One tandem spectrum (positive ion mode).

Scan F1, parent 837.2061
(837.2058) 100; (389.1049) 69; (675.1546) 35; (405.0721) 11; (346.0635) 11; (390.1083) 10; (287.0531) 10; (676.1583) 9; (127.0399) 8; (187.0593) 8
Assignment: Tentatively CC(=O)OCC1OC(OC2C(Oc3c(-c4ccc(O)cc4)oc4cc(OC5OC(CO)C(O)C(O)C5O)cc(O)c4c3=O)OC(CO)C(O)C2O)C(O)C(O)C1O or a related isomer (C35H42O22, [M+Na]+). Likely class: Flavonoids. Observed at 3.3 min.
Peaks:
m/z 187.0593 C8H11O5+
m/z 837.2058 precursor
Ranked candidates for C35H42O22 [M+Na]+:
0.10 CC(=O)OCC1OC(OC2C(Oc3c(-c4ccc(O)cc4)oc4cc(OC5OC(CO)C(O)C(O)C5O)cc(O)c4c3=O)OC(CO)C(O)C2O)C(O)C(O)C1O
0.09 CC(=O)OCC1OC(Oc2c(-c3ccc(O)cc3)oc3cc(OC4OC(CO)C(O)C(O)C4O)cc(O)c3c2=O)C(OC2OC(CO)C(O)C(O)C2O)C(O)C1O
0.81 other

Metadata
Source given for the study: food metagenome
Mass spectrometer: maXis
Run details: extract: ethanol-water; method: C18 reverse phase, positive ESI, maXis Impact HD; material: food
Data set: GFOP - Food - Plate1-26;28
Tags: Food, Global FoodOmics, GFOP, Beverage
